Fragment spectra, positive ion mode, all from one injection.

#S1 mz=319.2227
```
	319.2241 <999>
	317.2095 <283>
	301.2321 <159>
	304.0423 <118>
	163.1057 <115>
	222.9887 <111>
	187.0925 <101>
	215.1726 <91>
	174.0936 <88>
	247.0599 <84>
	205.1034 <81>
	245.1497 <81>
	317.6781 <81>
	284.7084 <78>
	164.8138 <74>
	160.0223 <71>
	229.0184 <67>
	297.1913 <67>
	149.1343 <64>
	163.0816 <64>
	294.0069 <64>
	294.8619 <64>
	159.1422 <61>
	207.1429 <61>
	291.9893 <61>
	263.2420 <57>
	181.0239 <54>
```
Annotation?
Ion formula C18H32NaO3+; adduct and structure open. This ion alone may not settle the call. Retention 8.1 min.

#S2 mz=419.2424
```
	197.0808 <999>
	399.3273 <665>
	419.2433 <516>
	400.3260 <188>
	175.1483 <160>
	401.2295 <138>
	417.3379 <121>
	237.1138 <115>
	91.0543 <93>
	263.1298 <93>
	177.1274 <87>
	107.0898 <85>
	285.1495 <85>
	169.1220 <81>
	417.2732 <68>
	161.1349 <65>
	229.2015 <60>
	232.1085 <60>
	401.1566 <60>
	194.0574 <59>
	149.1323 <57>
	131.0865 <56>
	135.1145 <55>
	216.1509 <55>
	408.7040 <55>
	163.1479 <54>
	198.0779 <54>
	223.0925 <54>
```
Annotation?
Best ion formula, uncertain: C24H35O6+. Estimated probability 0.62. Retention 8.0 min.
Peak formulas, by exact mass: m/z 91.0543 C7H7+; m/z 131.0865 C10H11+; m/z 149.1323 C11H17+; m/z 163.1479 C12H19+; m/z 169.1220 C10H17O2+; m/z 175.1483 C13H19+; m/z 177.1274 C12H17O+; m/z 197.0808 C10H13O4+; m/z 237.1138 C13H17O4+; m/z 263.1298 C15H19O4+; m/z 285.1495 C18H21O3+; m/z 401.2295 C24H33O5+; m/z 419.2433 C24H35O6+ (precursor)

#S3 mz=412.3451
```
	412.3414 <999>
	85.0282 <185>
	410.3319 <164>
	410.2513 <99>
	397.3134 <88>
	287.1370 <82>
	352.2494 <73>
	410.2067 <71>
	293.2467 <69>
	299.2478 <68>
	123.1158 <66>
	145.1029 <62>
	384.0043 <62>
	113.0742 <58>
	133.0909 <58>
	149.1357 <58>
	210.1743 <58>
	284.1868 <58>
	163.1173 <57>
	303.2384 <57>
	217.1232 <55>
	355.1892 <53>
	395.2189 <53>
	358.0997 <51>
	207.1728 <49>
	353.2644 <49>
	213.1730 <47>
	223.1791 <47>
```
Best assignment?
Best ion formula, uncertain: C24H46NO4+. This scan alone may not settle the call. Retention 7.9 min.

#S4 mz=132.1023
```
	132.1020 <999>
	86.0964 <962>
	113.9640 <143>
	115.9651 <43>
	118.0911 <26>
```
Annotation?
Tentatively Leucine, CC(C)CC(N)C(=O)O or a related isomer (C6H13NO2, [M+H]+). Estimated probability 0.55. Retention 8.1 min.
Peak formulas, by exact mass: m/z 86.0964 C5H12N+; m/z 132.1020 C6H14NO2+ (precursor)
Candidates for C6H13NO2 [M+H]+, with the chance of each: 0.55 Leucine, CC(C)CC(N)C(=O)O; 0.06 Isoleucine, CCC(C)C(N)C(=O)O; 0.39 other

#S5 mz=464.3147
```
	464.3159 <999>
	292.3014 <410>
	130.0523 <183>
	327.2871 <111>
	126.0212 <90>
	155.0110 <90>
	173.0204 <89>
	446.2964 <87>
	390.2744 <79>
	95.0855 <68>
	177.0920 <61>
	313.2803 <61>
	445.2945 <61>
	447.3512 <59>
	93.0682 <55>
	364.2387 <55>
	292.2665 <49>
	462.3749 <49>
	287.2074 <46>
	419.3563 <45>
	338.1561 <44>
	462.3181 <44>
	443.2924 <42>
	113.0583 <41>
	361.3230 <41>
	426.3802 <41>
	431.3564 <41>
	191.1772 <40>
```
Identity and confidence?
Tentatively the lipid LPE O-18:2 (C23H46NO6P, [M+H]+). This scan alone may not settle the call. Estimated probability 0.54. Retention 7.8 min.
Peak formulas, by exact mass: m/z 93.0682 C7H9+; m/z 95.0855 C7H11+; m/z 113.0583 C6H9O2+; m/z 173.0204 C3H10O6P+; m/z 177.0920 C11H13O2+; m/z 191.1772 C14H23+; m/z 292.3014 C20H38N+; m/z 327.2871 C20H39O3+; m/z 390.2744 C20H41NO4P+; m/z 464.3159 C23H47NO6P+ (precursor)

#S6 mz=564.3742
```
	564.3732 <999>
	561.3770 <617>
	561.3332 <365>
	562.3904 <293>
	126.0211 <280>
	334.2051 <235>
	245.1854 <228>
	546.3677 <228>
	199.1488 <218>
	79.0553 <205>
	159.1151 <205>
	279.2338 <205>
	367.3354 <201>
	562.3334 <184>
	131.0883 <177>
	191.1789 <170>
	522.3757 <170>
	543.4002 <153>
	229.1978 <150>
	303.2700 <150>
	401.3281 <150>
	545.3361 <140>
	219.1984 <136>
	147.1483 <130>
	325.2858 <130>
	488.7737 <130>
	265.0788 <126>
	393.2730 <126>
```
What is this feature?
Low-mass fragments fit 147.1483 C7H19N2O+, 79.0553 C6H7+. Retention 8.0 min.

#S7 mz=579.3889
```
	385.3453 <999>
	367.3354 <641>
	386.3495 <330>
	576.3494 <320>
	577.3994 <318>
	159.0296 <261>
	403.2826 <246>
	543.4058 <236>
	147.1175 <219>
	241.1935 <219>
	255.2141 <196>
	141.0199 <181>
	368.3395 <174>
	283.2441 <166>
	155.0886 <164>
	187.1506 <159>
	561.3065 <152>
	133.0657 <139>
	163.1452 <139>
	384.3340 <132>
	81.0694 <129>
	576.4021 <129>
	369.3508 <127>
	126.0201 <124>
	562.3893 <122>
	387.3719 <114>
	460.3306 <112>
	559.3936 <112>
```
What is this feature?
Best ion formula, uncertain: C33H55O8+. Estimated probability 0.86. Retention 7.9 min.
Peak formulas, by exact mass: m/z 81.0694 C6H9+; m/z 133.0657 C9H9O+; m/z 147.1175 C11H15+; m/z 159.0296 C6H7O5+; m/z 241.1935 C18H25+; m/z 283.2441 C21H31+; m/z 367.3354 C27H43+; m/z 369.3508 C27H45+; m/z 385.3453 C27H45O+; m/z 403.2826 C25H39O4+

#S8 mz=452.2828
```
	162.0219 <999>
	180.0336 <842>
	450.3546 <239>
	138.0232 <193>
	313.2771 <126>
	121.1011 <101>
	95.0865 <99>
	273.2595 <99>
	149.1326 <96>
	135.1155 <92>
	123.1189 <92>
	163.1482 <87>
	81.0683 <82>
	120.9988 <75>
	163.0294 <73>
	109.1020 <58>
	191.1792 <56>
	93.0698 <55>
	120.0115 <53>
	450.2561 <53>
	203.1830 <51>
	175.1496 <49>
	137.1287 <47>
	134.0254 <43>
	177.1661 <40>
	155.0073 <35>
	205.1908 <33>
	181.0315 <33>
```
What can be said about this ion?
[M+H]+ of C25H41NO4S; best candidate, uncertain: CC(=O)NC(CS(=O)CC=C(C)CCC=C(C)CCC=C(C)CCC=C(C)C)C(=O)O. Estimated probability 0.53. Retention 8.0 min.
Peak formulas, by exact mass: m/z 81.0683 C6H9+; m/z 93.0698 C7H9+; m/z 95.0865 C7H11+; m/z 109.1020 C8H13+; m/z 120.0115 C3H6NO2S+; m/z 121.1011 C9H13+; m/z 134.0254 C4H8NO2S+; m/z 135.1155 C10H15+; m/z 138.0232 C3H8NO3S+; m/z 149.1326 C11H17+; m/z 162.0219 C5H8NO3S+; m/z 163.1482 C12H19+; m/z 180.0336 C5H10NO4S+; m/z 191.1792 C14H23+; m/z 203.1830 C12H27S+
Candidates for C25H41NO4S [M+H]+, with the chance of each: 0.53 CC(=O)NC(CS(=O)CC=C(C)CCC=C(C)CCC=C(C)CCC=C(C)C)C(=O)O; 0.47 other

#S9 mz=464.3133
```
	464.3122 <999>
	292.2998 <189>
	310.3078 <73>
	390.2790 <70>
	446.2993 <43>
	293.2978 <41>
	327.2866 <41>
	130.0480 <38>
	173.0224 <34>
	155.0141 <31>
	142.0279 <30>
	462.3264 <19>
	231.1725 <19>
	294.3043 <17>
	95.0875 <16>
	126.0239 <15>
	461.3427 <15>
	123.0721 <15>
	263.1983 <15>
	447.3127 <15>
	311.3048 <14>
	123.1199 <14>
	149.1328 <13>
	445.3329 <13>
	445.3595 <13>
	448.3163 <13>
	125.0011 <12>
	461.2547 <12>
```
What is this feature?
Tentatively the lipid LPE O-18:2 (C23H46NO6P, [M+H]+). Estimated probability 0.58. Retention 7.9 min.
Peak formulas, by exact mass: m/z 125.0011 C2H6O4P+; m/z 130.0480 C5H8NO3+; m/z 149.1328 C11H17+; m/z 231.1725 C16H23O+; m/z 292.2998 C20H38N+; m/z 310.3078 C20H40NO+; m/z 327.2866 C20H39O3+; m/z 390.2790 C20H41NO4P+; m/z 446.2993 C23H45NO5P+; m/z 464.3122 C23H47NO6P+ (precursor)

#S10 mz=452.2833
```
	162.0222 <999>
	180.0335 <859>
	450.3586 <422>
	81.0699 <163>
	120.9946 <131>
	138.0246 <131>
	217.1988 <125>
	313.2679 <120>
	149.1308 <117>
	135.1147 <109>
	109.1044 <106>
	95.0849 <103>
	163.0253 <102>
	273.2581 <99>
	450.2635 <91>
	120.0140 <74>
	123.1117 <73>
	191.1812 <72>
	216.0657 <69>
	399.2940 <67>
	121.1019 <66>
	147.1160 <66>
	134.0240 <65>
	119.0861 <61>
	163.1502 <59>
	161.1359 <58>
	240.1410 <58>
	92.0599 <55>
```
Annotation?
[M+H]+ of C25H41NO4S; best candidate, uncertain: CC(=O)NC(CS(=O)CC=C(C)CCC=C(C)CCC=C(C)CCC=C(C)C)C(=O)O. Estimated probability 0.52. Retention 8.0 min.
Peak formulas, by exact mass: m/z 81.0699 C6H9+; m/z 95.0849 C7H11+; m/z 119.0861 C9H11+; m/z 120.9946 C3H5O3S+; m/z 121.1019 C9H13+; m/z 134.0240 C7H4NO2+; m/z 147.1160 C11H15+; m/z 149.1308 C11H17+; m/z 161.1359 C9H21S+; m/z 162.0222 C5H8NO3S+; m/z 180.0335 C5H10NO4S+; m/z 191.1812 C14H23+; m/z 216.0657 C12H10NO3+; m/z 217.1988 C13H29S+; m/z 240.1410 C13H22NOS+
Candidates for C25H41NO4S [M+H]+, with the chance of each: 0.52 CC(=O)NC(CS(=O)CC=C(C)CCC=C(C)CCC=C(C)CCC=C(C)C)C(=O)O; 0.48 other

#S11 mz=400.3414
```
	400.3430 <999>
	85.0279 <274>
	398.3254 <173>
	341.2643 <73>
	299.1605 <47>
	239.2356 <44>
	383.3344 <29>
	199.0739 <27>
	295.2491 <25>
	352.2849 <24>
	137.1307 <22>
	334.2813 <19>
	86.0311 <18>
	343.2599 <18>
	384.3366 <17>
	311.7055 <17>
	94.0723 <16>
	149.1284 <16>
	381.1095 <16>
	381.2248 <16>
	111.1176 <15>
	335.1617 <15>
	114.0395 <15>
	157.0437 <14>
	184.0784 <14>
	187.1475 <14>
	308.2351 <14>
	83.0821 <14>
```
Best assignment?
Ion formula C23H46NO4+; adduct and structure open. Retention 7.9 min.

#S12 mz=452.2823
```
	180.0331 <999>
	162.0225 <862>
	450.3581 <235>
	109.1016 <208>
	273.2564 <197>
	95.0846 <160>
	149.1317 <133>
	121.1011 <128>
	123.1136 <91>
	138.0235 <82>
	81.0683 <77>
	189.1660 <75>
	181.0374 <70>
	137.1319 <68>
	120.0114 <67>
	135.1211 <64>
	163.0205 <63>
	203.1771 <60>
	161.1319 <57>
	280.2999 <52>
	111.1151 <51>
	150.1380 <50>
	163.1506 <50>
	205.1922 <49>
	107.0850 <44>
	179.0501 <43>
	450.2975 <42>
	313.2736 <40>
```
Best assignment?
[M+H]+ of C25H41NO4S; best candidate, uncertain: CC(=O)NC(CS(=O)CC=C(C)CCC=C(C)CCC=C(C)CCC=C(C)C)C(=O)O. Estimated probability 0.54. Retention 8.1 min.
Peak formulas, by exact mass: m/z 81.0683 C6H9+; m/z 95.0846 C7H11+; m/z 107.0850 C8H11+; m/z 109.1016 C8H13+; m/z 111.1151 C8H15+; m/z 120.0114 C3H6NO2S+; m/z 121.1011 C9H13+; m/z 137.1319 C10H17+; m/z 138.0235 C3H8NO3S+; m/z 149.1317 C11H17+; m/z 161.1319 C12H17+; m/z 162.0225 C5H8NO3S+; m/z 163.0205 C9H7OS+; m/z 179.0501 C13H7O+; m/z 180.0331 C5H10NO4S+; m/z 189.1660 C11H25S+; m/z 203.1771 C15H23+; m/z 273.2564 C20H33+; m/z 280.2999 C19H38N+; m/z 313.2736 C19H37O3+
Candidates for C25H41NO4S [M+H]+, with the chance of each: 0.54 CC(=O)NC(CS(=O)CC=C(C)CCC=C(C)CCC=C(C)CCC=C(C)C)C(=O)O; 0.46 other

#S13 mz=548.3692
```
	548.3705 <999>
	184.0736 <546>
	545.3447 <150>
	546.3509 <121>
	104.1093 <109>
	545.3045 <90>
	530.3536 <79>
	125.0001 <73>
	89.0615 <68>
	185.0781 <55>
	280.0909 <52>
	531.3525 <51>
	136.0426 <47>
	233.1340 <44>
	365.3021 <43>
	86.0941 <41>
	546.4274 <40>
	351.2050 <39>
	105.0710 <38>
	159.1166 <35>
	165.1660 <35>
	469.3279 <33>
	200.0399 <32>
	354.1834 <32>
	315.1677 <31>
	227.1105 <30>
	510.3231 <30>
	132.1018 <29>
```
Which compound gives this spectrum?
Tentatively the lipid LPC 20:2 (C28H54NO7P, [M+H]+). Retention 8.0 min.

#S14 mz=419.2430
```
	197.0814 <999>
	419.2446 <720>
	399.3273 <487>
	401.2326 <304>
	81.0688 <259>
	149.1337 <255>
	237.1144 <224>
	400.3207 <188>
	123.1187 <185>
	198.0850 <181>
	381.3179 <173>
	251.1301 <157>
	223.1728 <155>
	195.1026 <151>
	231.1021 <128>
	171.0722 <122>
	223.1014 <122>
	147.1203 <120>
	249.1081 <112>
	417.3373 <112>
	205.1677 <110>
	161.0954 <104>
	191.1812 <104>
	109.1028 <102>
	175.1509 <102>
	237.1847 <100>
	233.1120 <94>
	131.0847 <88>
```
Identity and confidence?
Best ion formula, uncertain: C24H35O6+. Estimated probability 0.64. Retention 8.0 min.
Peak formulas, by exact mass: m/z 81.0688 C6H9+; m/z 109.1028 C8H13+; m/z 131.0847 C10H11+; m/z 149.1337 C11H17+; m/z 161.0954 C11H13O+; m/z 191.1812 C14H23+; m/z 195.1026 C11H15O3+; m/z 197.0814 C10H13O4+; m/z 231.1021 C14H15O3+; m/z 237.1144 C13H17O4+; m/z 237.1847 C15H25O2+; m/z 251.1301 C14H19O4+; m/z 401.2326 C24H33O5+; m/z 419.2446 C24H35O6+ (precursor)

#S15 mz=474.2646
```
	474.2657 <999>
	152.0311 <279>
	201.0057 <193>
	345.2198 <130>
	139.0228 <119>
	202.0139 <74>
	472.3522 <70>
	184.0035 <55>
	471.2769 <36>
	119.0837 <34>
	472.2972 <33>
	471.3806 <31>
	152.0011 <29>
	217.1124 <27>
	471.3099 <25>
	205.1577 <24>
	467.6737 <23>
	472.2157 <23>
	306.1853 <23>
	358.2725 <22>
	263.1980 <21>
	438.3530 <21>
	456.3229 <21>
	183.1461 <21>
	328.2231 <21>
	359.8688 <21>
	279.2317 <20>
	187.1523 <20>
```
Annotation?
Best ion formula, uncertain: C25H41NNaO4S+. Estimated probability 0.58. Retention 8.1 min.
Peak formulas, by exact mass: m/z 152.0011 C3H6NO4S+; m/z 152.0311 C5H7NNaO3+; m/z 187.1523 C11H23S+; m/z 328.2231 C19H31NNaO2+; m/z 474.2657 C25H41NNaO4S+ (precursor)
Candidates for C25H41NO4S [M+Na]+, with the chance of each: 0.29 CC(=O)NC(CS(=O)CC=C(C)CCC=C(C)CCC=C(C)CCC=C(C)C)C(=O)O; 0.71 other

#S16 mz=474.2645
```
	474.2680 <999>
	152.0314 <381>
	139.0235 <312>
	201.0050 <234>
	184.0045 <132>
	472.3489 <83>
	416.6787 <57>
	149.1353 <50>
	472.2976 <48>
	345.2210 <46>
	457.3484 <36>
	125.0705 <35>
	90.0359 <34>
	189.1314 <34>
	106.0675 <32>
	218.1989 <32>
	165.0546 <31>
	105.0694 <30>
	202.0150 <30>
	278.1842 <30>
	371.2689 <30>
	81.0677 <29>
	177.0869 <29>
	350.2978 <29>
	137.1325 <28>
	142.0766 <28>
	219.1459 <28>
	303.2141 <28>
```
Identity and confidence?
Likely formula C25H41NO4S ([M+Na]+, ion C25H41NNaO4S+). This scan alone may not settle the call. Estimated probability 0.81. Retention 8.1 min.
Peak formulas, by exact mass: m/z 90.0359 C3H8NS+; m/z 105.0694 C8H9+; m/z 106.0675 C4H12NS+; m/z 137.1325 C10H17+; m/z 152.0314 C5H7NNaO3+; m/z 165.0546 C9H9O3+; m/z 177.0869 C9H14NaO2+; m/z 189.1314 C10H21OS+; m/z 345.2210 C20H34NaOS+; m/z 474.2680 C25H41NNaO4S+ (precursor)
Candidates for C25H41NO4S [M+Na]+, with the chance of each: 0.39 CC(=O)NC(CS(=O)CC=C(C)CCC=C(C)CCC=C(C)CCC=C(C)C)C(=O)O; 0.61 other

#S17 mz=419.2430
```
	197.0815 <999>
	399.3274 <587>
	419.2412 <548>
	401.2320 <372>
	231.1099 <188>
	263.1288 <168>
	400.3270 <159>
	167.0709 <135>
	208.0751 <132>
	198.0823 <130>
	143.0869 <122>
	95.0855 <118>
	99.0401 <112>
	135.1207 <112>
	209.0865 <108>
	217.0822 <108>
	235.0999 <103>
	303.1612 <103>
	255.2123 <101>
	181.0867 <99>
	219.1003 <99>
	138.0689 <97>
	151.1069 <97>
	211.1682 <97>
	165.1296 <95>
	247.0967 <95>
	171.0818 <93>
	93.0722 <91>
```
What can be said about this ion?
Ion formula C24H35O6+; adduct and structure open. This scan alone may not settle the call. Estimated probability 0.95. Retention 7.9 min.
Peak formulas, by exact mass: m/z 95.0855 C7H11+; m/z 143.0869 C11H11+; m/z 167.0709 C9H11O3+; m/z 171.0818 C12H11O+; m/z 181.0867 C10H13O3+; m/z 197.0815 C10H13O4+; m/z 211.1682 C13H23O2+; m/z 219.1003 C13H15O3+; m/z 247.0967 C14H15O4+; m/z 255.2123 C19H27+; m/z 263.1288 C15H19O4+; m/z 303.1612 C18H23O4+; m/z 401.2320 C24H33O5+; m/z 419.2412 C24H35O6+ (precursor)
Candidates for C24H34O6 [M+H]+, with the chance of each: 0.20 Mexrenoic acid, COC(=O)C1CC2=CC(=O)CCC2(C)C2CCC3(C)C(CCC3(O)CCC(=O)O)C12; 0.06 CJ-13, COc1cc(OC)c2c(c1)C(CCCCCCC1CCC3(CCC(C)O3)O1)OC2=O; 0.74 other

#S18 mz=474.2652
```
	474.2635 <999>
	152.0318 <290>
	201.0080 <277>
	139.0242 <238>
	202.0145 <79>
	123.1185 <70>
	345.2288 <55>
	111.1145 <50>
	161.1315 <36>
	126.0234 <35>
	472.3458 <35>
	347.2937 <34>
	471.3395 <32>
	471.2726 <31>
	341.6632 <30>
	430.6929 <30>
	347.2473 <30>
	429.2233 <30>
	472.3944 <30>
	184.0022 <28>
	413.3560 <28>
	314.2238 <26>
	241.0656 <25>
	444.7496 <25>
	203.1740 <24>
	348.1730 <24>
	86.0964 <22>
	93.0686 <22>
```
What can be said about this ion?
Likely formula C25H41NO4S ([M+Na]+, ion C25H41NNaO4S+). This scan alone may not settle the call. Estimated probability 0.81. Retention 8.1 min.
Peak formulas, by exact mass: m/z 86.0964 C5H12N+; m/z 126.0234 C2H8NO3S+; m/z 152.0318 C5H7NNaO3+; m/z 474.2635 C25H41NNaO4S+ (precursor)
Candidates for C25H41NO4S [M+Na]+, with the chance of each: 0.35 CC(=O)NC(CS(=O)CC=C(C)CCC=C(C)CCC=C(C)CCC=C(C)C)C(=O)O; 0.65 other

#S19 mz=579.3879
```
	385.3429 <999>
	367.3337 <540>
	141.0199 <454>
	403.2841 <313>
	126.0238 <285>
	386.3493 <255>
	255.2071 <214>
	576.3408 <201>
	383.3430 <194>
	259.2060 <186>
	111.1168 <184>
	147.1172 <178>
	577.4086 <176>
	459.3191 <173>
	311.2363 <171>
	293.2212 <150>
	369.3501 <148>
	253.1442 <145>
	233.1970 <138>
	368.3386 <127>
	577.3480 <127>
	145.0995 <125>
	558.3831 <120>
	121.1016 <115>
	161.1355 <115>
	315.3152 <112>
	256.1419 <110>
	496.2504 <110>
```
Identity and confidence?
Best ion formula, uncertain: C33H55O8+. Retention 7.9 min.

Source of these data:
Organism or sample type: Mus musculus
Instrument: maXis
Preparation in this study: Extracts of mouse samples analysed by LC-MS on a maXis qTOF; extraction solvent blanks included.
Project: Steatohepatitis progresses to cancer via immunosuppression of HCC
